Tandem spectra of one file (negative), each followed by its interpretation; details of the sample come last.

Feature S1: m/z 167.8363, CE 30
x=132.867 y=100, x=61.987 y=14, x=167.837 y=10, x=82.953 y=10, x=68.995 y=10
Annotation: Reads as inorganic or metal-containing ion. Eluted at 548 s.

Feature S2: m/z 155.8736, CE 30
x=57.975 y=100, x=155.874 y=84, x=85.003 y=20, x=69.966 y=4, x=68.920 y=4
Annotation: Reads as inorganic or metal-containing ion. Eluted at 545 s.

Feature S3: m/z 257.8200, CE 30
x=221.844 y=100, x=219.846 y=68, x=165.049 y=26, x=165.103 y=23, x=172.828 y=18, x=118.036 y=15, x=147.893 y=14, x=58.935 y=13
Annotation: Reads as inorganic or metal-containing ion. Eluted at 550 s.

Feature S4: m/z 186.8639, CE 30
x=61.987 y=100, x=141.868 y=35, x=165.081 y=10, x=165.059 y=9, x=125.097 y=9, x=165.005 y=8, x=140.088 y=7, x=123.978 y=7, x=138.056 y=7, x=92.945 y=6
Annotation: Reads as inorganic or metal-containing ion. The spectrum may be mixed. Eluted at 548 s.

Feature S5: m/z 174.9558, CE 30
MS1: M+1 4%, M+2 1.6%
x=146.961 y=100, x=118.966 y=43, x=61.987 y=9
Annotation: Probably not a sample metabolite as such: calcium adduct ion, CaC3H3O6-. Eluted at 550 s.

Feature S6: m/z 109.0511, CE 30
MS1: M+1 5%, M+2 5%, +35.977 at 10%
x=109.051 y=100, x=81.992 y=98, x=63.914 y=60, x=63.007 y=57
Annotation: Best ion formula, uncertain: C3H9O4-. A better scan would help confirm this. Much of the strong signal is not assigned to this ion. Eluted at 549 s.

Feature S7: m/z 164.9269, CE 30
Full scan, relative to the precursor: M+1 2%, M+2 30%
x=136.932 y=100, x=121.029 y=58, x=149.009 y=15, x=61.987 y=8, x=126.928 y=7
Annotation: Reads as inorganic or metal-containing ion. A better scan would help confirm this. Eluted at 547 s.

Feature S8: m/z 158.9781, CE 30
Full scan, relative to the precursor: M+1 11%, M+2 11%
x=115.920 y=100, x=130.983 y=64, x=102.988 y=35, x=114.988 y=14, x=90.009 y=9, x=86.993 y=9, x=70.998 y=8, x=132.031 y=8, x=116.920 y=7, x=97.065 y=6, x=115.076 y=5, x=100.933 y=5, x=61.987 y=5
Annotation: Reads as inorganic or metal-containing ion. Eluted at 548 s.

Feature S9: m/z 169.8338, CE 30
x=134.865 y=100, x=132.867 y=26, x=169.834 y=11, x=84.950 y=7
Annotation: Reads as inorganic or metal-containing ion. Eluted at 548 s.

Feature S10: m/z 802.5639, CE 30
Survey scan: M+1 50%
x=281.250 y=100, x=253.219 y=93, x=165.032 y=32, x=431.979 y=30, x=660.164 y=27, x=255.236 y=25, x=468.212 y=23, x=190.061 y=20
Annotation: The ion is C43H81NO10P-. A better scan would help confirm this. Eluted at 547 s.

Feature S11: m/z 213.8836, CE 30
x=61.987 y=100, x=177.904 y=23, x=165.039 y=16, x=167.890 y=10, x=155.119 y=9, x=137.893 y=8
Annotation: Reads as inorganic or metal-containing ion. Eluted at 547 s.

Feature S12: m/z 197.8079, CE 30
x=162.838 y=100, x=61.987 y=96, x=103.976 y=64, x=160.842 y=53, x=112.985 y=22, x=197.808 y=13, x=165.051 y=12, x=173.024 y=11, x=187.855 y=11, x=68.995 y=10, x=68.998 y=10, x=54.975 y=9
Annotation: Reads as inorganic or metal-containing ion. Eluted at 550 s.

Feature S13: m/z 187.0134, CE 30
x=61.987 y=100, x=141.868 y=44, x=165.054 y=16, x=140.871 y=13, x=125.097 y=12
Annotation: Reads as inorganic or metal-containing ion. The spectrum may be mixed. Eluted at 549 s.

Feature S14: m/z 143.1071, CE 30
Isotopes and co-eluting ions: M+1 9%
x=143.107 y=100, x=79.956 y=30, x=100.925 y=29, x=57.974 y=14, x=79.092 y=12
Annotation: Reads as inorganic or metal-containing ion. A better scan would help confirm this. Eluted at 546 s.

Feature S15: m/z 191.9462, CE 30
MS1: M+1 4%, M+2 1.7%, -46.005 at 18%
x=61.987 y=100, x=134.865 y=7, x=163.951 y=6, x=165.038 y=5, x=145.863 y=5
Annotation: Reads as inorganic or metal-containing ion. Eluted at 545 s.

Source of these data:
Organism: Homo sapiens
Mass spectrometer: Thermo Q Exactive Orbitrap
Preparation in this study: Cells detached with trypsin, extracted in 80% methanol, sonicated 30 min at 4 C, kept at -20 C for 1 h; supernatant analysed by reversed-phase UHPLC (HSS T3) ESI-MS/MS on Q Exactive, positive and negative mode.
Treatment: normoxia (control)
Method: negative mode, reversed phase
Strain: T24 bladder cancer cell line
Material: cultured cells
Time: 24 h
Dataset: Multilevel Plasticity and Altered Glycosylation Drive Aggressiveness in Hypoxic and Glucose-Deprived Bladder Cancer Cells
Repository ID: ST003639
